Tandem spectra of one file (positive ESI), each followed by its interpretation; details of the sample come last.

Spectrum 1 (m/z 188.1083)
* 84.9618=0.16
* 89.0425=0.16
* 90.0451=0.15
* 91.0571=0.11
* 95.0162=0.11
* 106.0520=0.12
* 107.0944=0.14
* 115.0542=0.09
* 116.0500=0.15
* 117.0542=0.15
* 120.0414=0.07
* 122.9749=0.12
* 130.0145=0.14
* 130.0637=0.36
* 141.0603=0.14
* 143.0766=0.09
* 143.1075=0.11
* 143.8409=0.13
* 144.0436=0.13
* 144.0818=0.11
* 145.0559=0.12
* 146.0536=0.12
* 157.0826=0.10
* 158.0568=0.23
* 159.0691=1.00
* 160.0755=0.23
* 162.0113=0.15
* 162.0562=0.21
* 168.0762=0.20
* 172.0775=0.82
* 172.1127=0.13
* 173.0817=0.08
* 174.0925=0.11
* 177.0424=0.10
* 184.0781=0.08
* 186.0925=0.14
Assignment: Likely formula C12H13NO ([M+H]+, ion C12H14NO+). Some main peaks are unassigned, so the spectrum may be mixed. RT = 214 s

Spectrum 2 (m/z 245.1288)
* 89.0423=0.08
* 92.0516=0.09
* 93.0614=0.08
* 116.0541=0.09
* 117.0604=0.10
* 120.0439=0.15 <C7H6NO+>
* 128.0495=0.09 <C9H6N+>
* 128.0722=0.09
* 129.0653=0.10 <C5H9N2O2+>
* 131.0748=0.09
* 132.0486=0.10
* 143.0739=0.10
* 144.0814=0.08 <C10H10N+>
* 146.0308=0.12
* 146.0643=0.13
* 147.0626=0.09
* 148.0381=0.09 <C8H6NO2+ loss of C6H11N>
* 154.0654=0.16 <C11H8N+ loss of C3H9NO2>
* 158.0704=0.08
* 162.0565=0.15
* 168.0423=0.10
* 170.0602=0.08 <C11H8NO+ loss of C3H9NO>
* 174.0548=1.00 <C10H8NO2+ loss of C4H9N>
* 175.0349=0.15
* 175.0590=0.26
* 180.0674=0.09
* 183.0705=0.09
* 186.0920=0.09 <C12H12NO+ loss of C2H5NO>
* 188.0714=0.16 <C11H10NO2+ loss of C3H7N>
* 192.0808=0.10 <C14H10N+ loss of 2 H2O + NH3>
* 200.0724=0.21 <C12H10NO2+ loss of C2H7N>
* 201.0772=0.11
* 202.0850=0.21 <C12H12NO2+ loss of C2H5N>
* 228.0998=0.19
* 229.1075=0.08
* 245.1256=0.09 <C14H17N2O2+ precursor>
Assignment: Likely formula C14H16N2O2 ([M+H]+, ion C14H17N2O2+). RT = 193 s

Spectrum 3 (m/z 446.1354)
* 106.0703=0.12
* 146.0237=0.13
* 156.0726=0.12
* 172.0186=0.13
* 172.1099=0.12
* 203.0883=0.11
* 213.0698=0.14 <C17H9+>
* 216.0736=0.21
* 228.0656=0.21 <C13H10NO3+>
* 228.9784=0.11
* 230.0477=0.14
* 241.0635=0.12
* 244.0603=0.15 <C13H10NO4+>
* 268.0648=0.15
* 274.0258=0.13
* 282.1136=0.11 <C17H16NO3+>
* 289.0267=0.12
* 298.0963=0.28 <C19H12N3O+>
* 299.0840=0.15 <C19H11N2O2+>
* 300.1246=0.12
* 308.0786=0.13
* 326.0912=1.00 <C20H12N3O2+>
* 326.1420=0.24
* 327.0978=0.23 <C17H15N2O5+>
* 339.0712=0.17
* 344.1041=0.14 <C20H14N3O3+>
* 344.4011=0.12
* 354.0869=0.22 <C21H12N3O3+ loss of C3H8O3>
* 355.0970=0.24 <C23H15O4+ loss of CH5N3O2>
* 371.0937=0.18 <C23H15O5+ loss of CH5N3O>
* 386.1160=0.66 <C22H16N3O4+ loss of C2H4O2>
* 387.1144=0.24
* 388.1186=0.20
* 414.1082=0.50 <C23H16N3O5+ loss of CH4O>
* 414.9429=0.12
* 415.1101=0.28
Assignment: Tentative composition C24H20N3O6+. RT = 228 s.
Candidates for C24H19N3O6 [M+H]+, with the chance of each: COC(=O)C(=O)c1c(C(=O)OC)nc2[nH]n(-c3ccccc3)c(=O)c2c1Cc1ccccc1: 32% | Lycogarbin-A, COC(=O)c1[nH]c(C(=O)OC)c(-c2c[nH]c3ccc(O)cc23)c1-c1c[nH]c2ccc(O)cc12: 10% | none of these: 58%

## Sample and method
Study organism: Homo sapiens
Acquired on: maXis
Preparation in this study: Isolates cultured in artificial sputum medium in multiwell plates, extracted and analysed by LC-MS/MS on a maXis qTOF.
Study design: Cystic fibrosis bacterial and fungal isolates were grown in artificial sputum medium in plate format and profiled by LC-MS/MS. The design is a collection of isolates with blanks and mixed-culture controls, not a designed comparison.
Medium: artificial sputum medium
Material: culture
Data set: CF Strains ASM Media
